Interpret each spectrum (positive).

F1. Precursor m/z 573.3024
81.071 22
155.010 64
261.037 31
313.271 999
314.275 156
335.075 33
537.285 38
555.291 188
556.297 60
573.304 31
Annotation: Likely the lipid LPI 16:0 (C25H49O12P, [M+H]+). Confidence 0.87. It comes off at 7.4 min.
Annotated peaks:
573.304: C25H50O12P+ (precursor)
555.291: C25H48O11P+
313.271: C19H37O3+
155.010: C3H8O5P+

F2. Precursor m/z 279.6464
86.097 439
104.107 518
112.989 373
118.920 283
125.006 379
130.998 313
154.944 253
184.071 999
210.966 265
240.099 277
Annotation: No annotation. It comes off at 7.3 min.

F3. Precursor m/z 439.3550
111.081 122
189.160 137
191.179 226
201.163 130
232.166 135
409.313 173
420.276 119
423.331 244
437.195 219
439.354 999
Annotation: Best ion formula, uncertain: C30H47O2+. It comes off at 7.4 min.

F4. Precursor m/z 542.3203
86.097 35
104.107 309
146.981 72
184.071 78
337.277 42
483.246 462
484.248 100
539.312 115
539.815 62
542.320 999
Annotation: Likely formula C26H50NO7P ([M+Na]+, ion C26H50NNaO7P+). Likely class: Glycerophospholipids. Confidence 0.93. It comes off at 7.3 min.
Annotated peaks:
542.320: C26H50NNaO7P+ (precursor)
483.246: C23H41NaO7P+
146.981: C2H5NaO4P+
104.107: C5H14NO+
86.097: C5H12N+

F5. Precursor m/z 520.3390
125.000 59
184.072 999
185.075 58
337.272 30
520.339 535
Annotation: Likely the lipid LPC 18:2 (C26H50NO7P, [M+H]+). Confidence 0.84. It comes off at 7.2 min.
Annotated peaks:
520.339: C26H51NO7P+ (precursor)
184.072: C5H15NO4P+
125.000: C2H6O4P+

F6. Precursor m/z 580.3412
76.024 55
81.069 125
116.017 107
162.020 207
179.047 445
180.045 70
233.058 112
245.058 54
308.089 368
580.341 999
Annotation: Best ion formula, uncertain: C30H50N3O6S+. Confidence 0.58. It comes off at 7.4 min.
Structure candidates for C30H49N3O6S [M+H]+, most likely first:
CC(C)=CCCC(C)=CCCC(C)=CCCC(C)=CCNC(CCC(=O)NC(CS)C(=O)NCC(=O)O)C(=O)O (30%)
CC(C)=CCCC(C)=CCCC(C)=CCCC(C)=CCSCC(NC(=O)CCC(N)C(=O)O)C(=O)NCC(=O)O (14%)
something else (56%)
Annotated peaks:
580.341: C30H50N3O6S+ (precursor)
162.020: C5H8NO3S+
116.017: C4H6NOS+
81.069: C6H9+

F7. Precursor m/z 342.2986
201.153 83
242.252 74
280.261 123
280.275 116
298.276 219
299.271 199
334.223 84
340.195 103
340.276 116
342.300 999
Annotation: Best ion formula, uncertain: C20H40NO3+. A better scan would help confirm this. It comes off at 6.9 min.

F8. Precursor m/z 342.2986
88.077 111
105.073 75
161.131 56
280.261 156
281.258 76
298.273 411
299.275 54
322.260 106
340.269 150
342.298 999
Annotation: Best ion formula, uncertain: C20H40NO3+. Confidence 0.67. It comes off at 6.9 min.
Annotated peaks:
342.298: C20H40NO3+ (precursor)
298.273: C18H36NO2+
280.261: C18H34NO+
161.131: C12H17+
88.077: C4H10NO+

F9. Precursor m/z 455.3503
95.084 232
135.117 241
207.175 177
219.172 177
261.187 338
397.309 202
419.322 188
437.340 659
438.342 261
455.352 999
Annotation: Likely formula C30H46O3 ([M+H]+, ion C30H47O3+). Confidence 0.73. It comes off at 7.1 min.
Annotated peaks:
455.352: C30H47O3+ (precursor)
437.340: C30H45O2+
397.309: C27H41O2+
219.172: C15H23O+
207.175: C14H23O+
135.117: C10H15+
95.084: C7H11+

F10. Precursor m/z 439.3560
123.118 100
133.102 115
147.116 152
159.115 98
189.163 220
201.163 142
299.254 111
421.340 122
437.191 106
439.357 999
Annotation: Composition C30H47O2+; not identified further. It comes off at 7.3 min.

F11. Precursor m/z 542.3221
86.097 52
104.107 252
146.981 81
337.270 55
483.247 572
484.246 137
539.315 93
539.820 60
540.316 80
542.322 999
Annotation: Likely formula C26H50NO7P ([M+Na]+, ion C26H50NNaO7P+). Likely class: Glycerophospholipids. Confidence 0.95. It comes off at 7.3 min.
Annotated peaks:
542.322: C26H50NNaO7P+ (precursor)
484.246: C22H40NNaO7P+
483.247: C23H41NaO7P+
146.981: C2H5NaO4P+
104.107: C5H14NO+
86.097: C5H12N+

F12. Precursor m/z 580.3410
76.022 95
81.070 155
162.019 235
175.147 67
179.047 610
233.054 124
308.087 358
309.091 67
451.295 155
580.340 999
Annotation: Tentatively CC(C)=CCCC(C)=CCCC(C)=CCCC(C)=CCSCC(NC(=O)CCC(N)C(=O)O)C(=O)NCC(=O)O or a related isomer (C30H49N3O6S, [M+H]+). Likely class: Carboxylic acids and derivatives. Confidence 0.60. It comes off at 7.4 min.
Structure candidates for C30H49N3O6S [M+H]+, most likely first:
CC(C)=CCCC(C)=CCCC(C)=CCCC(C)=CCSCC(NC(=O)CCC(N)C(=O)O)C(=O)NCC(=O)O (60%)
CC(C)=CCCC(C)=CCCC(C)=CCCC(C)=CCNC(CCC(=O)NC(CS)C(=O)NCC(=O)O)C(=O)O (9%)
something else (31%)
Annotated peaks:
580.340: C30H50N3O6S+ (precursor)
233.054: C11H9N2O4+
179.047: C5H11N2O3S+
175.147: C13H19+
81.070: C6H9+
76.022: C2H6NS+

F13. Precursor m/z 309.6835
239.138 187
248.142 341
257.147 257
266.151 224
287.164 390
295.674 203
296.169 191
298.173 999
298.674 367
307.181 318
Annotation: No annotation. It comes off at 7.2 min.

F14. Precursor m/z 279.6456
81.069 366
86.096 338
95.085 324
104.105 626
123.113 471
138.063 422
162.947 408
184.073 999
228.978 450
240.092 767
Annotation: Unknown. It comes off at 7.3 min.

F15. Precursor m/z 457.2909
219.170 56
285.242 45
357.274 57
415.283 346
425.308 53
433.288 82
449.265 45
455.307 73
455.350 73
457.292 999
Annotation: Losses from the precursor: C2H2O to 415.283. It comes off at 6.9 min.

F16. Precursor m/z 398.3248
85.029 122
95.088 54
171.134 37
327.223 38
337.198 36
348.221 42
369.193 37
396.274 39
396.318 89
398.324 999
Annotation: Composition C23H44NO4+; not identified further. A better scan would help confirm this. It comes off at 7.4 min.

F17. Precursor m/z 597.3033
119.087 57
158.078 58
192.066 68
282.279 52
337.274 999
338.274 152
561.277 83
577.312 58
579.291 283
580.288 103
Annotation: A weak lead: LPI 18:2, C27H49O12P, [M+H]+. Confidence 0.58. It comes off at 7.1 min.
Annotated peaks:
579.291: C27H48O11P+
561.277: C27H46O10P+
337.274: C21H37O3+

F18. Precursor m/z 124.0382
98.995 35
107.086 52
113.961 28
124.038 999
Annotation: Composition C6H6NO2+; not identified further. A better scan would help confirm this. It comes off at 7.4 min.

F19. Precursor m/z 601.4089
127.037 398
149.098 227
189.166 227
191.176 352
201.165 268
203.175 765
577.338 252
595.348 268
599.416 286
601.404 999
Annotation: Best ion formula, uncertain: C36H57O7+. A better scan would help confirm this. Some main peaks are unassigned, so the spectrum may be mixed. It comes off at 7.3 min.

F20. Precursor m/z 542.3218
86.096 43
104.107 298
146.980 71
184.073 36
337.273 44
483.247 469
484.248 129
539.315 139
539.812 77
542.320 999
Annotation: Likely formula C26H50NO7P ([M+Na]+, ion C26H50NNaO7P+). Confidence 0.96. It comes off at 7.3 min.
Annotated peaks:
483.247: C23H41NaO7P+
146.980: C2H5NaO4P+
104.107: C5H14NO+
86.096: C5H12N+

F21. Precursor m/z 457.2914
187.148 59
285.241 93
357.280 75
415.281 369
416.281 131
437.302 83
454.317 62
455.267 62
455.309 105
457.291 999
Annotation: Losses from the precursor: C2H2O to 415.281. It comes off at 7.0 min.

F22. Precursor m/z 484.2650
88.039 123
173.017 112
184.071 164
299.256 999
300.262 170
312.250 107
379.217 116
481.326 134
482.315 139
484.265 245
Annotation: A weak lead: LPS 15:0, C21H42NO9P, [M+H]+. Confidence 0.63. It comes off at 7.0 min.
Annotated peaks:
484.265: C21H43NO9P+ (precursor)
312.250: C18H34NO3+
299.256: C18H35O3+
88.039: C3H6NO2+

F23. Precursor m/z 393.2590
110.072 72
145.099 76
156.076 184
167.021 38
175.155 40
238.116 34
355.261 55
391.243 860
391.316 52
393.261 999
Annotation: Best ion formula, uncertain: C23H37O5+. A better scan would help confirm this. It comes off at 7.1 min.

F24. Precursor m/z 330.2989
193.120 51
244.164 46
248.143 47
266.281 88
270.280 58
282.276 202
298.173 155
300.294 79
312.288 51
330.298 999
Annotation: Composition C19H40NO3+; not identified further. It comes off at 7.2 min.

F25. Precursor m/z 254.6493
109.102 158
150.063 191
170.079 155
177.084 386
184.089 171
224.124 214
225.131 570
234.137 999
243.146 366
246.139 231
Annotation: Unknown. It comes off at 6.9 min.

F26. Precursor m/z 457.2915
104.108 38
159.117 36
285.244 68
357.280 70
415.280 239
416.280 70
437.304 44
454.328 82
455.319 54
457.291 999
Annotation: Losses from the precursor: C2H2O to 415.280. It comes off at 6.9 min.

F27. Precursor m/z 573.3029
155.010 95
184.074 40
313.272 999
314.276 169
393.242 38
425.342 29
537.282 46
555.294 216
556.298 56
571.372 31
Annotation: Likely the lipid LPI 16:0 (C25H49O12P, [M+H]+). Confidence 0.85. It comes off at 7.4 min.
Annotated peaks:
555.294: C25H48O11P+
537.282: C25H46O10P+
313.272: C19H37O3+
155.010: C3H8O5P+

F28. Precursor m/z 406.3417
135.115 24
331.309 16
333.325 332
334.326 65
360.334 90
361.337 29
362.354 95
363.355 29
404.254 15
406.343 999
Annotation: Likely formula C24H43N3O2 ([M+H]+, ion C24H44N3O2+). A better scan would help confirm this. Confidence 0.75. It comes off at 7.0 min.
Annotated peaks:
406.343: C24H44N3O2+ (precursor)
362.354: C23H44N3+
360.334: C23H42N3+
333.325: C22H41N2+
331.309: C22H39N2+

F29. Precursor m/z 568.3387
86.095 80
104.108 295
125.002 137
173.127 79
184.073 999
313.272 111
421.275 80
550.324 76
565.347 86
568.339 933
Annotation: A weak lead: LPC 22:6, C30H50NO7P, [M+H]+. Confidence 0.65. It comes off at 7.3 min.
Annotated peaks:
568.339: C30H51NO7P+ (precursor)
550.324: C30H49NO6P+
421.275: C28H37O3+
313.272: C19H37O3+
184.073: C5H15NO4P+
86.095: C5H12N+

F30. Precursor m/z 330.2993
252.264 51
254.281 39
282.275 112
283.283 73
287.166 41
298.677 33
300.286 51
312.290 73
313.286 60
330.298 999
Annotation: Best ion formula, uncertain: C19H40NO3+. It comes off at 7.2 min.

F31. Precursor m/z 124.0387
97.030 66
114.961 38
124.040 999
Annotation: Composition C6H6NO2+; not identified further. A better scan would help confirm this. It comes off at 7.2 min.

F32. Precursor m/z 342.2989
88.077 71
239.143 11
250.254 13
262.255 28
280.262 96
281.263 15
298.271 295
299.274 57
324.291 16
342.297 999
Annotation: Composition C20H40NO3+; not identified further. A better scan would help confirm this. Confidence 0.95. It comes off at 7.1 min.
Annotated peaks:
342.297: C20H40NO3+ (precursor)
324.291: C20H38NO2+
298.271: C18H36NO2+
280.262: C18H34NO+
88.077: C4H10NO+

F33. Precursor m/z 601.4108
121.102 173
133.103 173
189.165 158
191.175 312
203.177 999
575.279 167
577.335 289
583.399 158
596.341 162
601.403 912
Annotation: Best ion formula, uncertain: C36H57O7+. A better scan would help confirm this. It comes off at 7.3 min.

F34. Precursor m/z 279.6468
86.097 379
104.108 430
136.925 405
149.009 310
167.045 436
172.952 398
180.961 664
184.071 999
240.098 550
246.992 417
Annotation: Unassigned. It comes off at 7.3 min.

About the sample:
Source: Mus musculus
Acquired on: maXis
Study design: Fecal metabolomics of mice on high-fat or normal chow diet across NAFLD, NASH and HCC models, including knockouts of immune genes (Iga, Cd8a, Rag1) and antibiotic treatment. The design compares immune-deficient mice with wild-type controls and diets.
Extract: ethanol-water (9:1)
Time: 6 months
Method: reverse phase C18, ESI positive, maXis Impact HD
Strain: C57Bl/6
Antibiotics: none
Treatment: normal chow diet
Material: feces
Title: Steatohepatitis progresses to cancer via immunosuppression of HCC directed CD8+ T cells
